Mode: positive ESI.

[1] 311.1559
++++ [above 60% of base peak]: m/z 109.0450 [C7H6F+]
+++ [25-60%]: m/z 311.1557 [precursor],262.1029 [C18H13FN+]
++ [5-25%]: m/z 116.0497 [C8H6N+],293.1450 [C19H18FN2+],156.0116,156.0765,234.0715 [C16H9FN+],263.1063,193.1592,107.0857 [C8H11+],127.1120 [C8H15O+],110.0483,211.1696,175.1485,108.0445 [C6H6NO+],105.0701 [C8H9+]
+ [below 5%]: m/z 155.1069,247.0793,166.0653 [C12H8N+],123.0807,245.1035
Call: Tentatively N-desmethyl-citalopram, CNCCCC1(c2ccc(F)cc2)OCc2cc(C#N)ccc21 (C19H19FN2O, [M+H]+). Likely class: Benzene and substituted derivatives. (p = 0.58). Elutes at 3.5 min.
Structure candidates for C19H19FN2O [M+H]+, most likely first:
N-desmethyl-citalopram, CNCCCC1(c2ccc(F)cc2)OCc2cc(C#N)ccc21 (58%)
[C-]#[N+]c1ccc2c(c1)COC2(CCCNC)c1ccc(F)cc1 (27%)
something else (15%)

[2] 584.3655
++++ [above 60% of base peak]: m/z 277.2164 [C18H29O2+]
+++ [25-60%]: m/z 85.0286 [C4H5O2+],145.0499 [C6H9O4+],93.0548 [C3H9O3+],195.1385 [C12H19O2+],81.0701 [C6H9+],295.2276 [C18H31O3+],189.1124 [C9H17O4+],123.1170 [C9H15+],127.0392 [C6H7O3+],163.0602 [C6H11O5+],91.0390 [C3H7O3+],151.1124 [C10H15O+],97.0286 [C5H5O2+],67.0546 [C5H7+],75.0443 [C3H7O2+],125.0965 [C8H13O+],107.0857 [C8H11+],95.0856 [C7H11+]
++ [5-25%]: m/z 71.0859 [C5H11+],173.1179 [C9H17O3+],155.1068 [C9H15O2+]
Call: Ion C27H54NO12+, likely [M+NH4]+ of C27H50O12; structure open. (p = 0.73). Elutes at 3.5 min.

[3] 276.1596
++++ [above 60% of base peak]: m/z 276.1596 [precursor]
++ [5-25%]: m/z 123.0443 [C7H7O2+],86.0966 [C5H12N+],125.0965 [C8H13O+],138.0917 [C8H12NO+],107.0857 [C8H11+],149.0963 [C10H13O+],171.1381 [C10H19O2+],135.0807 [C9H11O+],123.0805 [C8H11O+],133.1013 [C10H13+],99.0442 [C5H7O2+],93.0700 [C7H9+]
+ [below 5%]: m/z 112.0759 [C6H10NO+],95.0855 [C7H11+],99.0806 [C6H11O+],81.0701 [C6H9+],154.1226 [C9H16NO+],109.0650 [C7H9O+],97.0648 [C6H9O+],149.0599 [C9H9O2+],157.0495
Call: Composition C16H22NO3+; not identified further. A better scan would help confirm this. (p = 0.96). Elutes at 3.6 min.

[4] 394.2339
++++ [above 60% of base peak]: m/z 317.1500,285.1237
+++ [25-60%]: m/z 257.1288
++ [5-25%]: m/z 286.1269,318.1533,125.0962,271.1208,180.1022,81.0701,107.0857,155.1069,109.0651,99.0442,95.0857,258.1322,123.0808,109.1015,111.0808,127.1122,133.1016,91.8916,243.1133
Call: By mass alone: 155.1069 C9H15O2+, 133.1016 C10H13+, 127.1122 C8H15O+, 125.0962 C8H13O+, 123.0808 C8H11O+, 111.0808 C7H11O+, 109.1015 C8H13+, 109.0651 C7H9O+, 107.0857 C8H11+, 99.0442 C5H7O2+, 95.0857 C7H11+, 81.0701 C6H9+. Ranked ion formulas (unconfirmed): C20H32N3O5+, score 0.08. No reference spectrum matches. Elutes at 3.7 min.

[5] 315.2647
++++ [above 60% of base peak]: m/z 212.2013 [C13H26NO+]
+++ [25-60%]: m/z 229.1338
++ [5-25%]: m/z 289.1549,257.1286,149.0600 [C9H9O2+],213.2048,299.1390,271.1441,255.1496
+ [below 5%]: m/z 263.1639,192.1022,95.0855 [C7H11+],81.0701,245.1285,155.1431
Call: Tentatively 2-[3-(decanoylamino)propyl-dimethylazaniumyl]acetate, CCCCCCCCCC(=O)NCCC[N+](C)(C)CC(=O)[O-] (C17H34N2O3, [M+H]+). (p = 0.68). Elutes at 3.8 min.
Structure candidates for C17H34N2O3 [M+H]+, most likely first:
2-[3-(decanoylamino)propyl-dimethylazaniumyl]acetate, CCCCCCCCCC(=O)NCCC[N+](C)(C)CC(=O)[O-] (68%)
something else (32%)

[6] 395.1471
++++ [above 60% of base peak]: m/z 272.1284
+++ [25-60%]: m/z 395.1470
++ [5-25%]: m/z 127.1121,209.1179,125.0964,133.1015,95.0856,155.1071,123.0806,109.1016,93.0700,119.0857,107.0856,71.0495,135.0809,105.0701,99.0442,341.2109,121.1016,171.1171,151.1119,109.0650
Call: By mass alone: 171.1171 C13H15+, 155.1071 C9H15O2+, 151.1119 C10H15O+, 135.0809 C9H11O+, 133.1015 C10H13+, 127.1121 C8H15O+, 125.0964 C8H13O+, 123.0806 C8H11O+, 121.1016 C9H13+, 119.0857 C9H11+, 109.1016 C8H13+, 109.0650 C7H9O+, 107.0856 C8H11+, 105.0701 C8H9+, 99.0442 C5H7O2+, 95.0856 C7H11+, 93.0700 C7H9+, 71.0495 C4H7O+. Formula: undetermined. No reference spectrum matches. Elutes at 3.8 min.

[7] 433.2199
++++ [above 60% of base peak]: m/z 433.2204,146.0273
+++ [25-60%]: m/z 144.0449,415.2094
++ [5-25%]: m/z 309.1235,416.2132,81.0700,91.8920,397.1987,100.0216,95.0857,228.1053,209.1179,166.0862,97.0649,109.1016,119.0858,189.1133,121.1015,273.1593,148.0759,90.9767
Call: Best ion formula, uncertain: C22H34NaO7+. A better scan would help confirm this. Elutes at 3.8 min.

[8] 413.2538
++++ [above 60% of base peak]: m/z 125.0963 [C8H13O+],97.1013 [C7H13+]
+++ [25-60%]: m/z 341.2112 [C22H29O3+],227.1279 [C12H19O4+],189.1127 [C9H17O4+],107.0857 [C8H11+],83.0857 [C6H11+]
++ [5-25%]: m/z 99.0441 [C5H7O2+],123.0807 [C8H11O+],81.0701 [C6H9+],111.0806 [C7H11O+],55.0547 [C4H7+],359.2214 [C22H31O4+],85.0649 [C5H9O+],95.0855 [C7H11+],109.1013 [C8H13+],342.2148,71.0495 [C4H7O+],57.0704 [C4H9+],133.0652 [C9H9O+],67.0546 [C5H7+],147.0807 [C10H11O+]
Call: Ion C22H37O7+, likely [M+H]+ of C22H36O7; structure open. (p = 0.75). Elutes at 4.0 min.

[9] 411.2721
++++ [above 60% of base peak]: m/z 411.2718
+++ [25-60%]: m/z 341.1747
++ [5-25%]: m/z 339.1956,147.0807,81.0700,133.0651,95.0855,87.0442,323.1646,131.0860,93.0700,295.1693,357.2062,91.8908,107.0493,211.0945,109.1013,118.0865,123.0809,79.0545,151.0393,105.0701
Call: By mass alone: 131.0860 C10H11+, 123.0809 C8H11O+, 118.0865 C5H12NO2+, 109.1013 C8H13+, 107.0493 C7H7O+, 105.0701 C8H9+, 95.0855 C7H11+, 93.0700 C7H9+, 87.0442 C4H7O2+, 81.0700 C6H9+, 79.0545 C6H7+. Formula: undetermined. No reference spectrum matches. Elutes at 4.1 min.

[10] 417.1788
++++ [above 60% of base peak]: m/z 311.1370 [C16H20N2NaO3+],417.1791 [precursor]
++ [5-25%]: m/z 230.1213,312.1398,227.1286 [C12H19O4+],301.1545 [C17H21N2O3+],90.9768,97.0649 [C6H9O+],133.1016 [C10H13+],109.1016 [C8H13+],125.0962 [C8H13O+],153.0908 [C9H13O2+],99.0439 [C5H7O2+],97.1015 [C7H13+],81.0702 [C6H9+],121.1012 [C9H13+],216.1046,105.0704 [C8H9+]
+ [below 5%]: m/z 82.9699,190.1131,139.9260,108.0093
Call: Best ion formula, uncertain: C23H26N2NaO4+. (p = 0.61). Elutes at 4.1 min.

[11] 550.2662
++++ [above 60% of base peak]: m/z 161.0598 [C10H9O2+]
+++ [25-60%]: m/z 95.0128 [C5H3O2+],95.0492 [C6H7O+]
++ [5-25%]: m/z 369.2063 [C23H29O4+],187.0757 [C12H11O2+],175.0756 [C11H11O2+],133.0651 [C9H9O+],215.1068 [C14H15O2+],105.0700 [C8H9+],341.2115 [C22H29O3+],81.0337 [C5H5O+],145.0651 [C10H9O+],197.0966 [C14H13O+],243.1021 [C15H15O3+],162.0630,159.0806 [C11H11O+],199.1121 [C14H15O+],171.1170 [C13H15+],157.1013 [C12H13+],145.1015 [C11H13+],135.0807 [C9H11O+],147.0807 [C10H11O+]
Call: Ion C28H40NO10+, likely [M+NH4]+ of C28H36O10; structure open. (p = 0.77). Elutes at 4.3 min.
Structure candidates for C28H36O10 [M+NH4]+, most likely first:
Nomilinic acid, CC(=O)OC(CC(=O)O)C1(C)C(C(C)(C)O)CC(=O)C2(C)C1CCC1(C)C(c3ccoc3)OC(=O)C3OC312 (34%)
CC(=O)OC1CC2C(C)(C)OC(=O)CC(O)C2(C)C2C(O)CC3(C)C(c4ccoc4)OC(=O)C4OC43C12C (3%)
something else (63%)

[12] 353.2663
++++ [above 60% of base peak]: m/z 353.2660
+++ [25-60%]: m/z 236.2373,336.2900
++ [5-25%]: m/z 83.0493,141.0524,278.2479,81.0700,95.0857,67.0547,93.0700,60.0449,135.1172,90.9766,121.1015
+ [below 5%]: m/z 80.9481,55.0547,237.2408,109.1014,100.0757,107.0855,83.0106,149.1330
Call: By mass alone: 149.1330 C11H17+, 135.1172 C10H15+, 121.1015 C9H13+, 109.1014 C8H13+, 107.0855 C8H11+, 100.0757 C5H10NO+, 95.0857 C7H11+, 93.0700 C7H9+, 83.0493 C5H7O+, 81.0700 C6H9+, 67.0547 C5H7+, 60.0449 C2H6NO+, 55.0547 C4H7+. Formula: undetermined. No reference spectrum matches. Elutes at 4.5 min.

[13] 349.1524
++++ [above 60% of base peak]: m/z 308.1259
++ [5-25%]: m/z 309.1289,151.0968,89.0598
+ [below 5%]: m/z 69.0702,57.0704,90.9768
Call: By mass alone: 151.0968 C6H15O4+, 89.0598 C4H9O2+. Formula: undetermined. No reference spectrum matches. Elutes at 4.6 min.

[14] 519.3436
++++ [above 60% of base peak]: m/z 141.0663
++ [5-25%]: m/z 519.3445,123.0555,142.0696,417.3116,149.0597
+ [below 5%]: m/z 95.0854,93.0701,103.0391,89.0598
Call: Ranked ion formulas (unconfirmed): C29H47N2O6+, score 0.69. If C29H47N2O6+: peaks explained: 417.3116 C25H41N2O3+, 149.0597 C9H9O2+, 141.0663 C6H9N2O2+, 123.0555 C6H7N2O+, 103.0391 C4H7O3+, 95.0854 C7H11+, 93.0701 C7H9+. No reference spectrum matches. Elutes at 4.8 min.

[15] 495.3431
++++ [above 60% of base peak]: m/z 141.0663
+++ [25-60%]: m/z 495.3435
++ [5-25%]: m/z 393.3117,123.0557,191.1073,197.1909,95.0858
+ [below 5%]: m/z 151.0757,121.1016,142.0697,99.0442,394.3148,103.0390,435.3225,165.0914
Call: Ranked ion formulas (unconfirmed): C27H47N2O6+, score 0.71. If C27H47N2O6+: fragment formulas: 393.3117 C23H41N2O3+, 197.1909 C13H25O+, 191.1073 C12H15O2+, 151.0757 C9H11O2+, 141.0663 C6H9N2O2+, 123.0557 C6H7N2O+, 121.1016 C9H13+, 95.0858 C7H11+. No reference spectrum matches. Elutes at 4.9 min.

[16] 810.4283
++++ [above 60% of base peak]: m/z 416.2856,191.1798 [C14H23+],205.1955 [C15H25+],417.2881 [C25H39NO4+•],415.2822
+++ [25-60%]: m/z 201.1643 [C15H21+],95.0856 [C7H11+],203.1799 [C15H23+],247.1695 [C16H23O2+],189.1643 [C14H21+]
++ [5-25%]: m/z 135.1170 [C10H15+],109.1013 [C8H13+],121.1015 [C9H13+],149.1329 [C11H17+],439.3560,81.0702 [C6H9+],177.1644 [C13H21+],418.2906,123.1173 [C9H15+],137.1330 [C10H17+],217.1958 [C16H25+],261.1859 [C17H25O2+]
Call: Best ion formula, uncertain: C41H64NO15+. (p = 0.68). Elutes at 4.9 min.

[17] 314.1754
++++ [above 60% of base peak]: m/z 228.0739,112.0759 [C6H10NO+]
+++ [25-60%]: m/z 170.0683,131.0495 [C9H7O+],149.0599 [C9H9O2+],314.1763 [precursor],227.0705 [C14H11O3+],161.0599 [C10H9O2+],169.0650 [C12H9O+],86.0966 [C5H12N+],113.0792
++ [5-25%]: m/z 200.0793,69.0702 [C5H9+],229.0764,198.0634,142.0736,197.0603 [C13H9O2+],141.0702 [C11H9+],60.0449 [C2H6NO+],199.0755 [C13H11O2+],84.0809 [C5H10N+],132.0529
Call: Composition C19H24NO3+; not identified further. (p = 0.96). Elutes at 5.0 min.

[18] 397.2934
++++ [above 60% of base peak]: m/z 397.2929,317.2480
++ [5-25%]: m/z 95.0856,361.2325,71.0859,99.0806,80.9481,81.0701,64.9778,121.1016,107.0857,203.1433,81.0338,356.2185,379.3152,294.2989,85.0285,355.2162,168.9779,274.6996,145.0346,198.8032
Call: By mass alone: 121.1016 C9H13+, 107.0857 C8H11+, 99.0806 C6H11O+, 95.0856 C7H11+, 85.0285 C4H5O2+, 81.0701 C6H9+, 81.0338 C5H5O+, 71.0859 C5H11+. Formula: undetermined. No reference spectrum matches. Elutes at 5.1 min.

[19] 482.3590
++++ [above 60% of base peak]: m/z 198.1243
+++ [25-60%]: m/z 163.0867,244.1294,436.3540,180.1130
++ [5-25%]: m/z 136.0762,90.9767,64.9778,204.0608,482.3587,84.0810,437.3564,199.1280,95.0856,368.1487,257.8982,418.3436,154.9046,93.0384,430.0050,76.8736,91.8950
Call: Mass differences fit CH2O2 to 436.3540. Ranked ion formulas (unconfirmed): C26H48N3O5+, score 0.61. The first would be C26H47N3O5 as [M+H]+. If C26H48N3O5+: peaks explained: 436.3540 C25H46N3O3+, 418.3436 C25H44N3O2+, 244.1294 C10H18N3O4+, 198.1243 C9H16N3O2+, 180.1130 C9H14N3O+, 163.0867 C9H11N2O+, 136.0762 C8H10NO+, 95.0856 C7H11+, 84.0810 C5H10N+. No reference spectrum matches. Elutes at 5.2 min.

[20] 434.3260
++++ [above 60% of base peak]: m/z 434.3261 [precursor],137.0601 [C8H9O2+]
+++ [25-60%]: m/z 388.3213 [C25H42NO2+]
++ [5-25%]: m/z 88.0394 [C3H6NO2+],389.3255,175.0756 [C11H11O2+],161.0600 [C10H9O2+],109.0761,57.0703 [C4H9+],163.0751 [C10H11O2+],371.2936,71.0857 [C5H11+],90.9766,240.2682 [C16H34N+],207.0649 [C11H11O4+]
+ [below 5%]: m/z 138.0631,139.0392 [C7H7O3+],119.0857 [C9H11+],149.0599 [C9H9O2+],178.0866 [C10H12NO2+],343.2620,220.9348
Call: Ion C26H44NO4+, likely [M+H]+ of C26H43NO4; structure open. (p = 0.82). Elutes at 5.3 min.

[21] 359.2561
++++ [above 60% of base peak]: m/z 163.0755 [C10H11O2+]
+++ [25-60%]: m/z 105.0337 [C7H5O+]
++ [5-25%]: m/z 359.2557 [precursor],116.0531,95.0857 [C7H11+],90.9768
+ [below 5%]: m/z 109.1013 [C8H13+],67.0546 [C5H7+],156.9487,133.1012 [C10H13+],81.0701 [C6H9+],80.9479,165.1964,117.8457,176.1359,110.0813,69.0252
Call: Best ion formula, uncertain: C21H36NaO3+. Another ion of the same compound would help confirm this. (p = 0.63). Elutes at 5.5 min.

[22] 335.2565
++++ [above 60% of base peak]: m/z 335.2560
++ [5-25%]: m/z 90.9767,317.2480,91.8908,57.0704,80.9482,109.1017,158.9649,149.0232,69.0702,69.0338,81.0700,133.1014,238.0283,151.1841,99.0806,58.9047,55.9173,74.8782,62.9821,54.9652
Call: Composition C19H36NaO3+; not identified further. Another ion of the same compound would help confirm this. Elutes at 5.6 min.

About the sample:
Sample origin: Homo sapiens
Instrument: Q Exactive
Study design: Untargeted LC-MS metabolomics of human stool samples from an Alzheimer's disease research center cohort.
Sample metadata: material: stool
Dataset: U19 Stanford ADRC Samples
Tags: metabolomics, stool samples
